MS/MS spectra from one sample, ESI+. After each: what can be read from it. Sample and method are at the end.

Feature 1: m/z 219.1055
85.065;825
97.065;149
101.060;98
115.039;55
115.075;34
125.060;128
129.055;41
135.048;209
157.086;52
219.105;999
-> Tentative composition C10H19O3S+. This scan alone may not settle the call. Confidence 0.77. Elutes at 1.5 min.
Fragment ions: 85.065 C5H9O+ loss of C5H10O2S; 97.065 C6H9O+ loss of C4H10O2S; 101.060 C5H9O2+ loss of C5H10OS; 115.039 C5H7O3+ loss of C5H12S; 115.075 C6H11O2+ loss of C4H8OS; 125.060 C7H9O2+ loss of C3H10OS; 129.055 C6H9O3+ loss of C4H10S; 135.048 C5H11O2S+ loss of C5H8O; 157.086 C8H13O3+ loss of C2H6S; 219.105 C10H19O3S+ (precursor)

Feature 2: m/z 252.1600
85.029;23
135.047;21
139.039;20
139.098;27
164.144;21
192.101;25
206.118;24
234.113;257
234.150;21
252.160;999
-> Tentative composition C14H22NO3+. Another ion of the same compound would help confirm this. Elutes at 1.7 min.

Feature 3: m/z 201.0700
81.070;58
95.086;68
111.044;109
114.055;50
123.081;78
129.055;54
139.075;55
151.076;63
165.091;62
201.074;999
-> By mass alone: 123.081 C8H11O+, 114.055 C5H8NO2+, 111.044 C6H7O2+, 95.086 C7H11+, 81.070 C6H9+. Elutes at 1.6 min.

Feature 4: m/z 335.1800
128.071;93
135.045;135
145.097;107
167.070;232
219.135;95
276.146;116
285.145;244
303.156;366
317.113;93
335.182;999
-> By mass alone: 145.097 C6H13N2O2+, 128.071 C6H10NO2+. Elutes at 1.9 min.

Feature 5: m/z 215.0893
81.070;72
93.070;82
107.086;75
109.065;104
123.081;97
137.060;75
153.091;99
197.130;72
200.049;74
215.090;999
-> Ion C8H16NaO5+, likely [M+Na]+ of C8H16O5; structure open. This scan alone may not settle the call. Confidence 0.77. Elutes at 1.9 min.
Fragment ions: 81.070 C6H9+ loss of C2H7NaO5; 93.070 C7H9+ loss of CH7NaO5; 107.086 C8H11+ loss of H5NaO5; 109.065 C7H9O+ loss of CH7NaO4; 123.081 C8H11O+ loss of H5NaO4; 137.060 C8H9O2+ loss of H7NaO3; 215.090 C8H16NaO5+ (precursor)

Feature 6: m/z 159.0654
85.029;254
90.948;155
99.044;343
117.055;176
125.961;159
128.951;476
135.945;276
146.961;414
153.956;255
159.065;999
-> The ion is C7H11O4+. Possibly formed in the source. Elutes at 1.2 min.

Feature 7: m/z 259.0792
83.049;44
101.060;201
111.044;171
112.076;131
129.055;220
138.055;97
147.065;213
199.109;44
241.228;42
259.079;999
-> By mass alone: 147.065 C6H11O4+, 138.055 C7H8NO2+, 129.055 C6H9O3+, 112.076 C6H10NO+, 101.060 C5H9O2+, 83.049 C5H7O+. Elutes at 1.6 min.

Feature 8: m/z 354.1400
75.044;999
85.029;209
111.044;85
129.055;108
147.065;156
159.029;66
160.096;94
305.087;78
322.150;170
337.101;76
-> [M+NH4]+ of C13H20O10; a weak lead is COC1OC(C)C(O)C(O)C1OC1OC(C(=O)O)=CC(O)C1O or something close to it. Confidence 0.50. Elutes at 1.6 min.
Fragment ions: 75.044 C3H7O2+; 85.029 C4H5O2+; 111.044 C6H7O2+; 129.055 C6H9O3+; 147.065 C6H11O4+; 159.029 C6H7O5+ loss of C7H17NO5; 160.096 C7H14NO3+ loss of C6H10O7; 305.087 C12H17O9+ loss of CH7NO

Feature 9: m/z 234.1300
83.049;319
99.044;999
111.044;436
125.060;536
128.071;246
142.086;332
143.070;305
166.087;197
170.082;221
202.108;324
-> Not annotated. Elutes at 1.3 min.

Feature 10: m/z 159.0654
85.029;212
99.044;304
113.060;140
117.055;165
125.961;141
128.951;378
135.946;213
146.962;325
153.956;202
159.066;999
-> The ion is C7H11O4+. Possibly formed in the source. Elutes at 1.8 min.

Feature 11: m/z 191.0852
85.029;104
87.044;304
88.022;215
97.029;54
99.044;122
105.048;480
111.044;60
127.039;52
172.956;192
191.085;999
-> Ion C7H15N2O2S+, likely [M+H]+ of C7H14N2O2S; structure open. Confidence 0.80. Elutes at 1.8 min.
Fragment ions: 85.029 C4H5O2+ loss of C3H10N2S; 87.044 C4H7O2+ loss of C3H8N2S; 88.022 C3H6NS+ loss of C4H9NO2; 97.029 C5H5O2+ loss of C2H10N2S; 99.044 C5H7O2+ loss of C2H8N2S; 105.048 C3H9N2S+ loss of C4H6O2; 111.044 C6H7O2+ loss of CH8N2S; 191.085 C7H15N2O2S+ (precursor)

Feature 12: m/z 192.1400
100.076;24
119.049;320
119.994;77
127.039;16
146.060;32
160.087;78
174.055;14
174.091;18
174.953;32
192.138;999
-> Tentative composition C12H18NO+. Confidence 0.86. Elutes at 1.5 min.
Fragment ions: 100.076 C5H10NO+ loss of C7H8; 119.049 C8H7O+ loss of C4H11N; 192.138 C12H18NO+ (precursor)

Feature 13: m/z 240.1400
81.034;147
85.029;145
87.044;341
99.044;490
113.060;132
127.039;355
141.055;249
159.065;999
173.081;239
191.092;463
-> By mass alone: 81.034 C5H5O+. Elutes at 1.9 min.

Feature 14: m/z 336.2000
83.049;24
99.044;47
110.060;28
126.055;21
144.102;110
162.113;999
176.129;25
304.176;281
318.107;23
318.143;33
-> By mass alone: 162.113 C7H16NO3+, 144.102 C7H14NO2+. Elutes at 1.8 min.

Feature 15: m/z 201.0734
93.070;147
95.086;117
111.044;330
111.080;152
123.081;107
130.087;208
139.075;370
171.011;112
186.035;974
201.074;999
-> Tentative composition C7H14NaO5+. Elutes at 1.2 min.

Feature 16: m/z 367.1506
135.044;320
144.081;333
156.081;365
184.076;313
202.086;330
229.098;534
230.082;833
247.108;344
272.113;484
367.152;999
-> By mass alone: 156.081 C11H10N+, 144.081 C10H10N+. Elutes at 1.5 min.

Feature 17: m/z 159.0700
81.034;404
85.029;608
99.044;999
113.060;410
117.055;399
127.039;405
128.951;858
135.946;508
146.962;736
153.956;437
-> Likely inorganic or metal-containing ion. This scan alone may not settle the call. Confidence 0.78. Elutes at 1.9 min.

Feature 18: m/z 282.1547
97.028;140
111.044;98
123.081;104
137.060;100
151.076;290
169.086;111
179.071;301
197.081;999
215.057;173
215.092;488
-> Tentative composition C11H24NO7+. Confidence 0.76. Elutes at 1.5 min.
Fragment ions: 97.028 C5H5O2+ loss of C6H19NO5; 111.044 C6H7O2+ loss of C5H17NO5; 123.081 C8H11O+ loss of C3H13NO6; 137.060 C8H9O2+ loss of C3H15NO5; 151.076 C9H11O2+ loss of C2H13NO5; 169.086 C9H13O3+ loss of C2H11NO4; 179.071 C10H11O3+ loss of CH13NO4; 197.081 C10H13O4+ loss of CH11NO3; 215.092 C10H15O5+ loss of CH9NO2

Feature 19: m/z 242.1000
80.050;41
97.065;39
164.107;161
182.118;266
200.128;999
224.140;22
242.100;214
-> Tentative composition C9H17NNaO5+. This scan alone may not settle the call. Some main peaks are unassigned, so the spectrum may be mixed. Elutes at 1.5 min.

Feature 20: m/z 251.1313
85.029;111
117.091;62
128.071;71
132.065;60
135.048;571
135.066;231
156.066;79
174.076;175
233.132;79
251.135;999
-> By mass alone: 135.066 C6H7N4+, 117.091 C6H13O2+. Elutes at 1.6 min.

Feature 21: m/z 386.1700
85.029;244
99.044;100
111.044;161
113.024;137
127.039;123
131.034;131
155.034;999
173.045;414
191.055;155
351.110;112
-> By mass alone: 173.045 C7H9O5+, 155.034 C7H7O4+, 131.034 C5H7O4+, 127.039 C6H7O3+, 113.024 C5H5O3+, 111.044 C6H7O2+, 99.044 C5H7O2+, 85.029 C4H5O2+. Elutes at 1.7 min.

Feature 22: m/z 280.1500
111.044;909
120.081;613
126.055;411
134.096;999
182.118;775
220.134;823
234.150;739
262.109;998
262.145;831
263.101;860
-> By mass alone: 120.081 C8H10N+. Possible markers: 120.081 (phenylalanine immonium). Elutes at 1.7 min.

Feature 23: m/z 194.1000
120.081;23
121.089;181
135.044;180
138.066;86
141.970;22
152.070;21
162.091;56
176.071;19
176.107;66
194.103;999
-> By mass alone: 120.081 C8H10N+. Elutes at 1.7 min.

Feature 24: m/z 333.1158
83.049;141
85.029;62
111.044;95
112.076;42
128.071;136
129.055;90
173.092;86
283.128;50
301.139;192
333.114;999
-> Tentative composition C12H22NaO9+. Elutes at 1.2 min.

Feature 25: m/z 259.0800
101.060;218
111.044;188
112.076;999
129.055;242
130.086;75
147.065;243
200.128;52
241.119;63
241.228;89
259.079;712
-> By mass alone: 147.065 C6H11O4+, 129.055 C6H9O3+, 112.076 C6H10NO+, 111.044 C6H7O2+, 101.060 C5H9O2+. Elutes at 1.3 min.

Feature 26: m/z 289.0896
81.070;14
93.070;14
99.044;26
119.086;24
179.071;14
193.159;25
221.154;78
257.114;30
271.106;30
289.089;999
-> Tentative composition C10H18NaO8+. Another ion of the same compound would help confirm this. Elutes at 1.5 min.

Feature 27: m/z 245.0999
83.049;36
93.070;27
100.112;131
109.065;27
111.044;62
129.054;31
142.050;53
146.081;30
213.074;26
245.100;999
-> Ion C9H18NaO6+, likely [M+Na]+ of C9H18O6; structure open. This scan alone may not settle the call. Confidence 0.81. Elutes at 1.9 min.
Fragment ions: 83.049 C5H7O+ loss of C4H11NaO5; 93.070 C7H9+ loss of C2H9NaO6; 109.065 C7H9O+ loss of C2H9NaO5; 111.044 C6H7O2+ loss of C3H11NaO4; 129.054 C6H9O3+ loss of C3H9NaO3; 213.074 C8H14NaO5+ loss of CH4O; 245.100 C9H18NaO6+ (precursor)

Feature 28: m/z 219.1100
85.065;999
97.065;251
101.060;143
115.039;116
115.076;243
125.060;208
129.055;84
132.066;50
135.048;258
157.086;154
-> By mass alone: 157.086 C8H13O3+, 132.066 C5H10NO3+, 125.060 C7H9O2+, 115.076 C6H11O2+, 101.060 C5H9O2+, 97.065 C6H9O+, 85.065 C5H9O+. Elutes at 1.4 min.

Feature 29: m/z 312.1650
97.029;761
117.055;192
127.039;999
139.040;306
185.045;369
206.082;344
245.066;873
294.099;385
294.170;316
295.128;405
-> Tentative composition C12H26NO8+. Another ion of the same compound would help confirm this. Confidence 0.86. Elutes at 1.4 min.
Fragment ions: 97.029 C5H5O2+; 117.055 C5H9O3+ loss of C7H17NO5; 127.039 C6H7O3+ loss of C6H19NO5; 139.040 C7H7O3+ loss of C5H19NO5

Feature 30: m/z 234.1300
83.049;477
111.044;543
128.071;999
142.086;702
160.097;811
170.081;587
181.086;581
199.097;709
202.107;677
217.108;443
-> No annotation. Elutes at 1.9 min.

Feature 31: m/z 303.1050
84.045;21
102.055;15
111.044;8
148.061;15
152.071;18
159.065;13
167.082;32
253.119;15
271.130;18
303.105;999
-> The ion is C11H20NaO8+. Another ion of the same compound would help confirm this. Elutes at 1.8 min.

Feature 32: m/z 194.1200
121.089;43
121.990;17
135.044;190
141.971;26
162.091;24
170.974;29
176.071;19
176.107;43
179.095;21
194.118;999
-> Ion C11H16NO2+, likely [M+H]+ of C11H15NO2; structure open. Confidence 0.82. Elutes at 1.4 min.
Fragment ions: 121.089 C8H11N+•; 135.044 C8H7O2+ loss of C3H9N; 162.091 C10H12NO+ loss of CH4O; 176.107 C11H14NO+ loss of H2O; 179.095 C10H13NO2+•; 194.118 C11H16NO2+ (precursor)

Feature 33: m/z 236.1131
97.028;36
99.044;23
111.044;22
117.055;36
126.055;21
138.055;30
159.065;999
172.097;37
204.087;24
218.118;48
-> [M+NH4]+ of C9H14O6, probably triacetin, CC(=O)OCC(COC(C)=O)OC(C)=O. Confidence 0.79. Elutes at 1.2 min.
Fragment ions: 159.065 C7H11O4+ loss of C2H7NO2
Chance of each structure for C9H14O6 [M+NH4]+: triacetin, CC(=O)OCC(COC(C)=O)OC(C)=O, p=0.79; 1,1-diacetyloxypropan-2-yl acetate, CC(=O)OC(C)C(OC(C)=O)OC(C)=O, p=0.04; not listed, p=0.17

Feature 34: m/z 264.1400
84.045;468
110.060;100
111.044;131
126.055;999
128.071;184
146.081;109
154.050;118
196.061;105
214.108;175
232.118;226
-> By mass alone: 110.060 C6H8NO+, 84.045 C4H6NO+. Possible markers: 84.045 (glutamate or glutamine fragment). Elutes at 1.4 min.

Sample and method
Source given for the study: environmental samples
Acquired on: Q Exactive
Setting: coral reef, Moorea
Extract: solid-phase extraction (PPL)
Material: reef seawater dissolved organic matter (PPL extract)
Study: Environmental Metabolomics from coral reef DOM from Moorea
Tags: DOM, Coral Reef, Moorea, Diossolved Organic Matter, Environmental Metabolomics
